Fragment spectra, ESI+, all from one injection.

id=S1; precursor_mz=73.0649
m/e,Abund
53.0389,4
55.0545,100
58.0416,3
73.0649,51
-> Precursor loses H2O to 55.0545. C4H9O+; most likely C4H8O as [M+H]+. No structure assigned. Observed at 787 s.
Candidates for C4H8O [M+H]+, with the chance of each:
- 0.47 Butanone, CCC(C)=O
- 0.11 2-methylpropanal, CC(C)C=O
- 0.42 not listed

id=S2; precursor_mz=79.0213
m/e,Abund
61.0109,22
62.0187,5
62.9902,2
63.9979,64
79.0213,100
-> Precursor loses H2O to 61.0109. C2H6OS, seen as [M+H]+; assigned to Dimethyl sulfoxide, C[S+](C)[O-]. Observed at 787 s.
Candidates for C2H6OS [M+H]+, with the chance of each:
- 0.90 Dimethyl sulfoxide, C[S+](C)[O-]
- 0.10 not listed

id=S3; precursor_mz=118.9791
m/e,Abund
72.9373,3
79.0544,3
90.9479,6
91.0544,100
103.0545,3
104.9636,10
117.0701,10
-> Unknown. Observed at 787 s.

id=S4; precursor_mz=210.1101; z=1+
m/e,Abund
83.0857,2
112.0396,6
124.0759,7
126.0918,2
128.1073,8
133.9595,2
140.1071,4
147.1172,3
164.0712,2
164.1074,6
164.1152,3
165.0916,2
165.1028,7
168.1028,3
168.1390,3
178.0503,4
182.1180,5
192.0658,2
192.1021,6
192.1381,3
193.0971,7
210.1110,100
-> The ion is C9H17NNaO3+. Another ion of the same compound would help confirm this. Observed at 788 s.

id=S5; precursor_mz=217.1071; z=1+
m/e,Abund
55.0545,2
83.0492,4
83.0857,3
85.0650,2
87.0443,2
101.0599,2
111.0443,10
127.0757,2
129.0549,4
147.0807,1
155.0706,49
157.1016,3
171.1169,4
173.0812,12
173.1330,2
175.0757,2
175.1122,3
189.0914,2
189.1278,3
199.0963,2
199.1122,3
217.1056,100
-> Fragments with one fitting formula: 173.0812 C8H13O4+, 155.0706 C8H11O3+, 129.0549 C6H9O3+, 111.0443 C6H7O2+, 85.0650 C5H9O+, 83.0857 C6H11+, 83.0492 C5H7O+. Candidate ion formulas, none certain: C10H17O5+ 0.88. If right, neutral C10H16O5, [M+H]+. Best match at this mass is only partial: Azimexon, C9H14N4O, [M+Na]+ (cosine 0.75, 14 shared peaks). Observed at 789 s.

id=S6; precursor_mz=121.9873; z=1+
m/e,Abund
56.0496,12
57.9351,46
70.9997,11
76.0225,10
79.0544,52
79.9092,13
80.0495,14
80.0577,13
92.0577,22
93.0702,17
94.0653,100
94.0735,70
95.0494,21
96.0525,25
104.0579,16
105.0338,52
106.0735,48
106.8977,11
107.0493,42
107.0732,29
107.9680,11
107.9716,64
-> Unknown. Observed at 790 s.

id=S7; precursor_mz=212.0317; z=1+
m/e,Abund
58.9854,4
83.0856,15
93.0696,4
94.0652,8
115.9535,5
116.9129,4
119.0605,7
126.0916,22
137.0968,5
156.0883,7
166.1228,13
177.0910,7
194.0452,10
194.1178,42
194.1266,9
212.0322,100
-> No confident match or formula. Observed at 792 s.

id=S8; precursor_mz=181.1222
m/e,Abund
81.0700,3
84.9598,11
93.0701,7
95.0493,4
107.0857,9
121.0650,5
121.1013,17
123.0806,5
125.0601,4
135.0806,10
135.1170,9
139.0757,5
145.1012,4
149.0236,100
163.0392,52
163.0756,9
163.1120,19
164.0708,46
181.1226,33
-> Precursor loses H2O to 163.1120, C2H4O2 to 121.1013. Assigned ions: 163.1120 C11H15O+, 135.1170 C10H15+, 135.0806 C9H11O+, 121.1013 C9H13+, 107.0857 C8H11+, 93.0701 C7H9+. The ion is C11H17O2+. Some main peaks are unassigned, so the spectrum may be mixed. Observed at 792 s.

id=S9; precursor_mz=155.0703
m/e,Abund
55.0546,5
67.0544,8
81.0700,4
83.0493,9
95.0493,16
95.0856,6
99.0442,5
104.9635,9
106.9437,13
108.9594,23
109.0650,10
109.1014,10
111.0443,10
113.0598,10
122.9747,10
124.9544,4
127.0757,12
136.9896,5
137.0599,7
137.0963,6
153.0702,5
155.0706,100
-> Precursor loses CO to 127.0757, C2H2O to 113.0598, CH2O2 to 109.0650, C2H4O2 to 95.0493. The ion is C8H11O3+. A better scan would help confirm this. Observed at 793 s.

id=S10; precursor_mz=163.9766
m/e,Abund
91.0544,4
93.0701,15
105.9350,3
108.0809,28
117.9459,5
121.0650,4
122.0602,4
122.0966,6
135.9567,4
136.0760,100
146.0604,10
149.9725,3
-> Likely inorganic or metal-containing ion. A better scan would help confirm this. Observed at 794 s.

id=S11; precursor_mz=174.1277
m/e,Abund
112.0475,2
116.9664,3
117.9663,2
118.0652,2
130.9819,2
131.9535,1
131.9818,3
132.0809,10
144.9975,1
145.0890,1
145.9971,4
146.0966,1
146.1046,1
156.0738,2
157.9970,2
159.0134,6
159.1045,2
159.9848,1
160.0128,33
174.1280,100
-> Precursor loses C3H6 to 132.0809. The ion is C12H16N+. A better scan would help confirm this. Observed at 795 s.

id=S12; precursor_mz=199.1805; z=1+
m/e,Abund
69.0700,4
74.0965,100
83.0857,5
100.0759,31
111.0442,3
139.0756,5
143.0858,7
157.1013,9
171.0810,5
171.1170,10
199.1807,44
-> Peaks explained: 100.0759 C5H10NO+, 83.0857 C6H11+, 74.0965 C4H12N+. [M+H]+ of C11H22N2O; a weak lead is 3-cyclohexyl-1,1-diethylurea, CCN(CC)C(=O)NC1CCCCC1 or something close to it. Observed at 796 s.
Candidates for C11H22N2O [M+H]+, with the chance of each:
- 0.27 3-cyclohexyl-1,1-diethylurea, CCN(CC)C(=O)NC1CCCCC1
- 0.73 not listed

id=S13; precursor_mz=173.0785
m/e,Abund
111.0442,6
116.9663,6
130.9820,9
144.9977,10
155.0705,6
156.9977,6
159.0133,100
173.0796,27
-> Best ion formula, uncertain: C6H14NaO4+. Another ion of the same compound would help confirm this. Some main peaks are unassigned, so the spectrum may be mixed. Observed at 797 s.

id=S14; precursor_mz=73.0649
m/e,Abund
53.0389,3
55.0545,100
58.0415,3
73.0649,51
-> Precursor loses H2O to 55.0545. C4H9O+; most likely C4H8O as [M+H]+. No structure assigned. Observed at 798 s.
Candidates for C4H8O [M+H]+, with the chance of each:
- 0.47 Butanone, CCC(C)=O
- 0.11 2-methylpropanal, CC(C)C=O
- 0.42 not listed

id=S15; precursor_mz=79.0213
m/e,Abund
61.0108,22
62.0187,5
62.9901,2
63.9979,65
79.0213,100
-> Precursor loses H2O to 61.0108. C2H6OS, seen as [M+H]+; assigned to Dimethyl sulfoxide, C[S+](C)[O-]. Observed at 798 s.
Candidates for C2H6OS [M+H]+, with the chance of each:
- 0.90 Dimethyl sulfoxide, C[S+](C)[O-]
- 0.10 not listed

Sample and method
Instrument: Q Exactive HF
Study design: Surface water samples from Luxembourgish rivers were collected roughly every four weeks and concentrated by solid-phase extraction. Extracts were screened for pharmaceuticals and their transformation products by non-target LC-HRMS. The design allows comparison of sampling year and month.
Setting: river, Luxembourg monitoring
Material: river surface water
Method: LC-HRMS Q Exactive HF, positive mode
Extract: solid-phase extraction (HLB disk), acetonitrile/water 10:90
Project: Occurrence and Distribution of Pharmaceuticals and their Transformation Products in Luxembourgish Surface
Tags: non-target screening, MetFrag, open source, cheminformatics, transformation products, HRMS
